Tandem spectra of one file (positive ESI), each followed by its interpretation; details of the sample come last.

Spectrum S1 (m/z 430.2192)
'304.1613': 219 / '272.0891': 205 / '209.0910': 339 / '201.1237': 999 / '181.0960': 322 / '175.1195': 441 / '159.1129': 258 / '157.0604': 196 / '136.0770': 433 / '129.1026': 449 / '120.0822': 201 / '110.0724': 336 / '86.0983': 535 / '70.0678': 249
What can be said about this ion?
Low-mass fragments fit 159.1129 C7H15N2O2+, 129.1026 C6H13N2O+. It comes off at 191 s.

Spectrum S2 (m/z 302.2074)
'231.1726': 86 / '203.1392': 73 (C9H19N2O3+) / '195.0911': 130 / '185.1295': 77 (C9H17N2O2+) / '171.1146': 68 / '157.1337': 553 (C8H17N2O+) / '147.1142': 63 (C6H15N2O2+) / '143.1181': 781 (C7H15N2O+) / '132.1027': 170 (C6H14NO2+) / '130.0655': 147 (C9H8N+) / '110.0702': 82 / '86.0977': 999 (C5H12N+) / '84.0798': 104 / '72.0835': 653
Best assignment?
Likely formula C14H27N3O4 ([M+H]+, ion C14H28N3O4+). This scan alone may not settle the call. It comes off at 192 s.
Possible structures for C14H27N3O4 [M+H]+ (probability): Ala-Leu-Val, CC(C)CC(NC(=O)C(C)N)C(=O)NC(C(=O)O)C(C)C: 11%; Ala-Ile-Val, CCC(C)C(NC(=O)C(C)N)C(=O)NC(C(=O)O)C(C)C: 10%; Leu-Ala-Val, CC(C)CC(N)C(=O)NC(C)C(=O)NC(C(=O)O)C(C)C: 3%; not listed: 76%

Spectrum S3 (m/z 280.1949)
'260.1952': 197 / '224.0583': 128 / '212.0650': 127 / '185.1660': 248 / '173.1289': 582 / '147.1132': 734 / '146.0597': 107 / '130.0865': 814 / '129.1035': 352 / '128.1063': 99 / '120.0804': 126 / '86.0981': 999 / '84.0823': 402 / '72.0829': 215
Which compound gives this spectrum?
No annotation. It comes off at 193 s.

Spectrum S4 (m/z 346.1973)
'229.1184': 167 (C10H17N2O4+) / '201.1238': 809 (C9H17N2O3+) / '188.1119': 145 / '187.1080': 999 (C8H15N2O3+) / '183.1136': 172 (C9H15N2O2+) / '169.0983': 193 (C8H13N2O2+) / '166.0851': 175 / '156.0998': 160 / '142.0864': 406 (C7H12NO2+) / '141.1031': 415 (C7H13N2O+) / '132.1018': 159 (C6H14NO2+) / '127.0883': 153 / '86.0973': 505 (C5H12N+) / '72.0825': 269
What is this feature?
[M+H]+ of C15H27N3O6; a weak lead is Leu-Asp-Val, CC(C)CC(N)C(=O)NC(CC(=O)O)C(=O)NC(C(=O)O)C(C)C or something close to it. It comes off at 194 s.

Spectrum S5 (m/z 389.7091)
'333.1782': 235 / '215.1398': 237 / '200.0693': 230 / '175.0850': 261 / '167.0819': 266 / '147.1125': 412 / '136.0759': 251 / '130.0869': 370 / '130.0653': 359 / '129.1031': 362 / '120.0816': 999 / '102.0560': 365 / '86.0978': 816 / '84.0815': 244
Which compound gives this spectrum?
Low-mass fragments fit 167.0819 C8H11N2O2+, 136.0759 C8H10NO+, 130.0869 C6H12NO2+, 130.0653 C9H8N+, 129.1031 C6H13N2O+, 120.0816 C8H10N+, 84.0815 C5H10N+. It comes off at 194 s.

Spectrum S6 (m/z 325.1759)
'325.1756': 999 (C16H25N2O5+ precursor) / '307.1649': 84 / '229.1543': 22 / '226.1263': 34 / '225.1227': 250 / '207.1129': 198 (C11H15N2O2+) / '136.0771': 25 (C8H10NO+) / '126.0552': 76 (C6H8NO2+) / '125.0712': 36 (C6H9N2O+) / '120.0810': 39 (C8H10N+) / '110.0728': 32 / '101.0606': 30 (C5H9O2+) / '86.0991': 23 / '84.0818': 33 (C5H10N+)
What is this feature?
Tentative composition C16H25N2O5+. This scan alone may not settle the call. It comes off at 195 s.

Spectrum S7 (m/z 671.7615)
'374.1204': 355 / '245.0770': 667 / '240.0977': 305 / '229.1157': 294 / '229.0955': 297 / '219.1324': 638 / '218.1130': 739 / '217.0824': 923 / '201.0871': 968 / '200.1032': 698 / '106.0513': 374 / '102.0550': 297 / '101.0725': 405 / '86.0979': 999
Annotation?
Low-mass fragments fit 102.0550 C4H8NO2+. It comes off at 196 s.

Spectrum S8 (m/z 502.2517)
'462.2545': 231 / '324.1187': 437 / '290.0981': 421 (C10H16N3O7+) / '272.0880': 310 (C10H14N3O6+) / '260.1971': 591 (C12H26N3O3+) / '229.1178': 201 (C8H15N5O3+•) / '213.0868': 259 (C9H13N2O4+) / '209.0920': 999 (C10H13N2O3+) / '201.1233': 888 (C9H17N2O3+) / '181.0977': 652 (C9H13N2O2+) / '147.1134': 730 (C6H15N2O2+) / '130.0869': 333 (C6H12NO2+) / '129.1032': 255 (C6H13N2O+) / '86.0978': 377
Best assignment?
Tentative composition C21H36N5O9+. This spectrum alone may not be enough to confirm it. It comes off at 197 s.

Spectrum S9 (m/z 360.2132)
'244.1371': 147 / '243.1342': 955 (C11H19N2O4+) / '229.1192': 303 (C10H17N2O4+) / '215.1391': 148 (C10H19N2O3+) / '201.1239': 999 (C9H17N2O3+) / '197.1293': 772 (C10H17N2O2+) / '183.1134': 145 (C9H15N2O2+) / '132.1027': 600 (C6H14NO2+) / '120.0809': 265 (C8H10N+) / '110.0717': 114 (C5H8N3+) / '102.0552': 429 (C4H8NO2+) / '86.0979': 587 / '84.0461': 236 / '72.0830': 452
What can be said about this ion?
[M+H]+ of C16H29N3O6; a weak lead is Glu-Leu-Val, CC(C)CC(NC(=O)C(N)CCC(=O)O)C(=O)NC(C(=O)O)C(C)C or something close to it. It comes off at 199 s.
Possible structures for C16H29N3O6 [M+H]+ (probability): Val-Glu-Leu, CC(C)CC(NC(=O)C(CCC(=O)O)NC(=O)C(N)C(C)C)C(=O)O: 11%; Glu-Leu-Val, CC(C)CC(NC(=O)C(N)CCC(=O)O)C(=O)NC(C(=O)O)C(C)C: 6%; Val-Glu-Ile, CCC(C)C(NC(=O)C(CCC(=O)O)NC(=O)C(N)C(C)C)C(=O)O: 6%; Glu-Val-Leu, CC(C)CC(NC(=O)C(NC(=O)C(N)CCC(=O)O)C(C)C)C(=O)O: 4%; Glu-Ile-Val, CCC(C)C(NC(=O)C(N)CCC(=O)O)C(=O)NC(C(=O)O)C(C)C: 3%; not listed: 70%

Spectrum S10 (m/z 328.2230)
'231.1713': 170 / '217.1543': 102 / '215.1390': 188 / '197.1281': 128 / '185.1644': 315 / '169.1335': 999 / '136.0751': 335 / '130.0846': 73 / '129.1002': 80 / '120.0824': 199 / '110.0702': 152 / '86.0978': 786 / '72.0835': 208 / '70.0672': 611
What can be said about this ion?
Likely formula C16H29N3O4 ([M+H]+, ion C16H30N3O4+). It comes off at 200 s.

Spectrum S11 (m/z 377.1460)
'377.1466': 374 (C17H21N4O6+ precursor) / '244.0906': 127 / '243.0872': 999 (C11H15O6+) / '219.0801': 60 / '216.0754': 155 (C8H12N2O5+•) / '200.0760': 78 / '172.0881': 164 (C10H10N3+) / '166.0862': 92 (C9H12NO2+) / '159.0912': 139 (C10H11N2+) / '147.1131': 59 (C6H15N2O2+) / '129.1053': 64 / '120.0811': 279 (C8H10N+) / '110.0738': 109 / '86.0979': 101
Best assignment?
Tentatively Riboflavin, Cc1cc2nc3c(=O)[nH]c(=O)nc-3n(CC(O)C(O)C(O)CO)c2cc1C (C17H20N4O6, [M+H]+). Class: Pteridines and derivatives. It comes off at 201 s.
Possible structures for C17H20N4O6 [M+H]+ (probability): Riboflavin, Cc1cc2nc3c(=O)[nH]c(=O)nc-3n(CC(O)C(O)C(O)CO)c2cc1C: 70%; Cc1cc2nc(-c3nnco3)c(=O)n(CC(O)C(O)C(O)CO)c2cc1C: 8%; Cc1cc2nc3[nH]c(=O)n(CC(O)C(O)C(O)CO)c(=O)c3nc2cc1C: 5%; Cc1cccc2c1nc1c(=O)n(C)c(=O)nc-1n2CC(O)C(O)C(O)CO: 4%; not listed: 13%

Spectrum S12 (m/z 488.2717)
'301.0718': 160 / '261.1429': 198 / '243.1364': 270 (C14H17N3O+•) / '231.0968': 162 (C7H13N5O4+•) / '229.1180': 206 / '228.1338': 282 / '215.1385': 999 / '201.1239': 385 (C9H17N2O3+) / '200.1398': 920 (C9H18N3O2+) / '183.1124': 241 (C7H13N5O+•) / '155.1179': 201 (C8H15N2O+) / '120.0803': 192 (C8H10N+) / '86.0976': 569 (C5H12N+) / '70.0677': 158
What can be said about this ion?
Likely formula C21H37N5O8 ([M+H]+, ion C21H38N5O8+). This scan alone may not settle the call. It comes off at 201 s.

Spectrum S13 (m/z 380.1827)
'281.1144': 175 (C13H17N2O5+) / '243.0851': 160 (C9H13N3O5+•) / '235.1055': 195 / '195.0879': 147 / '187.1090': 164 (C8H15N2O3+) / '169.0981': 161 (C8H13N2O2+) / '166.0861': 410 (C9H12NO2+) / '141.1018': 174 (C7H13N2O+) / '136.0743': 297 / '127.0861': 179 (C6H11N2O+) / '120.0817': 999 (C8H10N+) / '110.0723': 189 (C5H8N3+) / '86.0973': 216 (C5H12N+) / '72.0829': 197
What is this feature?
Likely formula C18H25N3O6 ([M+H]+, ion C18H26N3O6+). It comes off at 202 s.
Possible structures for C18H25N3O6 [M+H]+ (probability): Val-Asp-Phe, CC(C)C(N)C(=O)NC(CC(=O)O)C(=O)NC(Cc1ccccc1)C(=O)O: 18%; not listed: 82%

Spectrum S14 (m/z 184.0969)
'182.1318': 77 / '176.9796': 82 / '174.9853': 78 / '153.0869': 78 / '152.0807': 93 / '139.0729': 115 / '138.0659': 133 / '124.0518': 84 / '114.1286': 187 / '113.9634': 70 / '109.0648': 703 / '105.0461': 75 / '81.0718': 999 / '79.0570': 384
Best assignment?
Tentative composition C9H14NO3+. Another ion of the same compound would help confirm this. Some main peaks are unassigned, so the spectrum may be mixed. It comes off at 204 s.

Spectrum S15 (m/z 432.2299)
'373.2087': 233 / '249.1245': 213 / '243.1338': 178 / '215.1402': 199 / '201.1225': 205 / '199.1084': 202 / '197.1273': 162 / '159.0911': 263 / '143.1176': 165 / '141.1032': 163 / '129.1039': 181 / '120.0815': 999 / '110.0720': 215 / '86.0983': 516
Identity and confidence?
Low-mass fragments fit 141.1032 C7H13N2O+, 120.0815 C8H10N+. It comes off at 204 s.

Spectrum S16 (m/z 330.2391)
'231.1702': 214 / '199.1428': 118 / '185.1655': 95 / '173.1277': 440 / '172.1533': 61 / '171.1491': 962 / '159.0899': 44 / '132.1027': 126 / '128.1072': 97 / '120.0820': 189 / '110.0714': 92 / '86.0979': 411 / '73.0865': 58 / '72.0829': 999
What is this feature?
Ion formula C16H32N3O4+; adduct and structure open. This scan alone may not settle the call. It comes off at 205 s.

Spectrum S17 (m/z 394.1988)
'277.1178': 290 / '231.1140': 222 (C13H15N2O2+) / '229.1549': 193 (C11H21N2O3+) / '201.1241': 550 (C9H17N2O3+) / '166.0866': 566 (C9H12NO2+) / '156.0765': 169 (C6H10N3O2+) / '136.0768': 594 (C8H10NO+) / '120.0813': 999 (C8H10N+) / '110.0710': 244 (C5H8N3+) / '102.0566': 234 / '86.0981': 359 / '84.0454': 177 (C4H6NO+) / '72.0833': 239 / '70.0667': 173
Identity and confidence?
[M+H]+ of C19H27N3O6; probably Glu-Val-Phe, CC(C)C(NC(=O)C(N)CCC(=O)O)C(=O)NC(Cc1ccccc1)C(=O)O or a near isomer. It comes off at 205 s.
Possible structures for C19H27N3O6 [M+H]+ (probability): Glu-Val-Phe, CC(C)C(NC(=O)C(N)CCC(=O)O)C(=O)NC(Cc1ccccc1)C(=O)O: 7%; Glu-Phe-Val, CC(C)C(NC(=O)C(Cc1ccccc1)NC(=O)C(N)CCC(=O)O)C(=O)O: 4%; not listed: 89%

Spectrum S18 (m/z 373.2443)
'216.1413': 120 / '215.1389': 999 (C10H19N2O3+) / '214.1533': 201 / '197.1286': 825 (C10H17N2O2+) / '196.1444': 452 (C10H18N3O+) / '186.1118': 133 / '170.1180': 213 (C9H16NO2+) / '132.1018': 150 (C6H14NO2+) / '129.0663': 490 (C5H9N2O2+) / '120.0819': 140 (C8H10N+) / '110.0713': 163 (C5H8N3+) / '102.0557': 225 (C4H8NO2+) / '86.0979': 881 / '84.0456': 192 (C4H6NO+)
Identity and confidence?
Likely formula C17H32N4O5 ([M+H]+, ion C17H33N4O5+). It comes off at 206 s.

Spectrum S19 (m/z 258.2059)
'258.2064': 413 (C14H28NO3+ precursor) / '241.1997': 128 / '240.1958': 999 (C14H26NO2+) / '234.9514': 36 / '223.1872': 45 / '222.1848': 397 / '216.0907': 40 / '186.1049': 60 / '121.1010': 29 / '120.0785': 31 / '119.0846': 36 / '105.0700': 34 / '81.0711': 70 (C6H9+) / '70.0688': 49
Identity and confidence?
Likely formula C14H27NO3 ([M+H]+, ion C14H28NO3+). This scan alone may not settle the call. It comes off at 207 s.
Possible structures for C14H27NO3 [M+H]+ (probability): CC1NC(CCCCCCCC(=O)O)CCC1O: 10%; not listed: 90%

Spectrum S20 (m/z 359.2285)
'255.1703': 77 (C13H23N2O3+) / '201.1270': 122 / '200.1395': 999 (C9H18N3O2+) / '188.0716': 81 (C11H10NO2+) / '183.1135': 425 (C9H15N2O2+) / '166.0864': 138 (C9H12NO2+) / '155.1181': 840 (C8H15N2O+) / '141.1022': 718 (C7H13N2O+) / '138.0921': 122 (C8H12NO+) / '132.1017': 163 (C6H14NO2+) / '120.0819': 79 (C8H10N+) / '98.0246': 84 (C4H4NO2+) / '87.0571': 79 / '86.0980': 719
What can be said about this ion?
Likely formula C16H30N4O5 ([M+H]+, ion C16H31N4O5+). It comes off at 208 s.
Possible structures for C16H30N4O5 [M+H]+ (probability): Asn-Leu-Leu, CC(C)CC(NC(=O)C(CC(C)C)NC(=O)C(N)CC(N)=O)C(=O)O: 30%; not listed: 70%

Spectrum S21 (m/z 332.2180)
'201.1231': 25 / '174.1324': 73 / '173.1286': 999 (C8H17N2O2+) / '171.1488': 53 (C9H19N2O+) / '132.1019': 48 (C6H14NO2+) / '128.1079': 125 (C7H14NO+) / '120.0811': 37 / '110.0719': 30 / '87.1008': 21 / '87.0565': 28 / '86.0976': 496 (C5H12N+) / '72.0825': 36
What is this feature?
Likely formula C15H29N3O5 ([M+H]+, ion C15H30N3O5+). This scan alone may not settle the call. It comes off at 209 s.
Possible structures for C15H29N3O5 [M+H]+ (probability): Val-Thr-Ile, CCC(C)C(NC(=O)C(NC(=O)C(N)C(C)C)C(C)O)C(=O)O: 9%; Thr-Val-Leu, CC(C)CC(NC(=O)C(NC(=O)C(N)C(C)O)C(C)C)C(=O)O: 3%; Val-Thr-Leu, CC(C)CC(NC(=O)C(NC(=O)C(N)C(C)C)C(C)O)C(=O)O: 3%; not listed: 85%

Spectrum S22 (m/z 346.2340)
'233.1495': 325 (C10H21N2O4+) / '215.1396': 120 (C10H19N2O3+) / '199.1797': 52 / '188.1469': 61 / '187.1439': 731 (C9H19N2O2+) / '174.1133': 61 (C8H16NO3+) / '169.1323': 63 / '152.1072': 108 (C9H14NO+) / '142.1231': 246 (C8H16NO+) / '132.1016': 195 (C6H14NO2+) / '87.1012': 71 / '86.0978': 999 / '84.0468': 49 / '74.0629': 120
Best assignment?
Ion formula C16H32N3O5+; adduct and structure open. It comes off at 213 s.

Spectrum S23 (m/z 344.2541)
'245.1879': 122 / '233.1503': 81 (C10H21N2O4+) / '229.1548': 178 (C11H21N2O3+) / '199.1825': 82 / '187.1449': 276 (C9H19N2O2+) / '185.1653': 630 (C10H21N2O+) / '183.1491': 158 (C10H19N2O+) / '173.1293': 79 (C8H17N2O2+) / '156.0770': 188 (C6H10N3O2+) / '132.1023': 87 (C6H14NO2+) / '110.0720': 113 (C5H8N3+) / '86.0981': 999 / '72.0831': 163 / '70.0672': 105
Best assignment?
Ion formula C17H34N3O4+; adduct and structure open. It comes off at 215 s.

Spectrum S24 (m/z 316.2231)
'314.2083': 288 / '245.1857': 138 / '188.0705': 501 / '172.1078': 223 (C7H14N3O2+) / '170.0603': 128 (C11H8NO+) / '159.0923': 899 (C10H11N2+) / '157.1347': 843 (C8H17N2O+) / '146.0598': 114 (C9H8NO+) / '144.0824': 175 / '132.0815': 253 (C9H10N+) / '130.0859': 86 (C6H12NO2+) / '130.0656': 187 (C9H8N+) / '120.0823': 170 / '86.0978': 999
Which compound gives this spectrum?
Likely formula C15H29N3O4 ([M+H]+, ion C15H30N3O4+). It comes off at 215 s.
Possible structures for C15H29N3O4 [M+H]+ (probability): Leu-Ala-Leu, CC(C)CC(N)C(=O)NC(C)C(=O)NC(CC(C)C)C(=O)O: 13%; Leu-Ala-Ile, CCC(C)C(NC(=O)C(C)NC(=O)C(N)CC(C)C)C(=O)O: 4%; Ile-Ala-Leu, CCC(C)C(N)C(=O)NC(C)C(=O)NC(CC(C)C)C(=O)O: 4%; Ile-Ala-Ile, CCC(C)C(N)C(=O)NC(C)C(=O)NC(C(=O)O)C(C)CC: 3%; not listed: 76%

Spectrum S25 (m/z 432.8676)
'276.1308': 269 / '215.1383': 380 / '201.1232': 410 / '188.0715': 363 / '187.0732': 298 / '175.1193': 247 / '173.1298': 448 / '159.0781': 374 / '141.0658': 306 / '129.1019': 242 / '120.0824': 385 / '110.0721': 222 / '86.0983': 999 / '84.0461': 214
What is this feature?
Low-mass fragments fit 141.0658 C6H9N2O2+. It comes off at 216 s.

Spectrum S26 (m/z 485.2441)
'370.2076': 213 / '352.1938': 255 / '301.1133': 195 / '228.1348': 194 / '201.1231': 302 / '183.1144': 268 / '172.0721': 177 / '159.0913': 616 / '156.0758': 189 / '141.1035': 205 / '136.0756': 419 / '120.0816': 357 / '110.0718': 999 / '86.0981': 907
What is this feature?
Low-mass fragments fit 172.0721 C6H10N3O3+, 120.0816 C8H10N+, 110.0718 C5H8N3+. It comes off at 217 s.

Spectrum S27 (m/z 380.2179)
'267.1337': 261 (C13H19N2O4+) / '188.1448': 114 (C13H18N+) / '187.1449': 999 (C9H19N2O2+) / '166.0873': 309 (C9H12NO2+) / '143.1189': 105 (C7H15N2O+) / '142.1217': 227 / '136.0739': 80 / '130.0859': 91 (C6H12NO2+) / '120.0819': 447 (C8H10N+) / '120.0449': 107 (C7H6NO+) / '110.0717': 235 (C5H8N3+) / '101.0718': 125 (C4H9N2O+) / '86.0982': 539 / '84.0825': 110
Identity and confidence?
[M+H]+ of C19H29N3O5; a weak lead is Thr-Ile-Phe, CCC(C)C(NC(=O)C(N)C(C)O)C(=O)NC(Cc1ccccc1)C(=O)O or something close to it. It comes off at 218 s.
Possible structures for C19H29N3O5 [M+H]+ (probability): Ile-Thr-Phe, CCC(C)C(N)C(=O)NC(C(=O)NC(Cc1ccccc1)C(=O)O)C(C)O: 30%; Leu-Thr-Phe, CC(C)CC(N)C(=O)NC(C(=O)NC(Cc1ccccc1)C(=O)O)C(C)O: 8%; Thr-Ile-Phe, CCC(C)C(NC(=O)C(N)C(C)O)C(=O)NC(Cc1ccccc1)C(=O)O: 3%; not listed: 59%

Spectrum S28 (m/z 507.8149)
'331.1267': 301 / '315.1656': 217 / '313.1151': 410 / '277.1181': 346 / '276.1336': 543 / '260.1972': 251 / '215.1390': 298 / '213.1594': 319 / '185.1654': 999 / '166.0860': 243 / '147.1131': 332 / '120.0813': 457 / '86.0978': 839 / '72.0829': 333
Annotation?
Low-mass fragments fit 147.1131 C6H15N2O2+, 120.0813 C8H10N+. It comes off at 220 s.

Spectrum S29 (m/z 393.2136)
'234.1237': 355 (C12H16N3O2+) / '217.0962': 166 / '202.1265': 75 / '201.1237': 317 (C9H17N2O3+) / '200.0716': 118 (C12H10NO2+) / '175.0870': 272 (C10H11N2O+) / '172.0753': 120 (C11H10NO+) / '166.0880': 77 / '156.1022': 110 (C8H14NO2+) / '141.1020': 102 (C7H13N2O+) / '130.0654': 288 (C9H8N+) / '121.0831': 110 / '120.0812': 999 (C8H10N+) / '86.0980': 116
What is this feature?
[M+H]+ of C19H28N4O5; a weak lead is Asn-Phe-Leu, CC(C)CC(NC(=O)C(Cc1ccccc1)NC(=O)C(N)CC(N)=O)C(=O)O or something close to it. It comes off at 222 s.
Possible structures for C19H28N4O5 [M+H]+ (probability): Asn-Phe-Leu, CC(C)CC(NC(=O)C(Cc1ccccc1)NC(=O)C(N)CC(N)=O)C(=O)O: 32%; Asn-Phe-Ile, CCC(C)C(NC(=O)C(Cc1ccccc1)NC(=O)C(N)CC(N)=O)C(=O)O: 9%; not listed: 59%

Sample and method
Source: Mus musculus
Acquired on: maXis
Preparation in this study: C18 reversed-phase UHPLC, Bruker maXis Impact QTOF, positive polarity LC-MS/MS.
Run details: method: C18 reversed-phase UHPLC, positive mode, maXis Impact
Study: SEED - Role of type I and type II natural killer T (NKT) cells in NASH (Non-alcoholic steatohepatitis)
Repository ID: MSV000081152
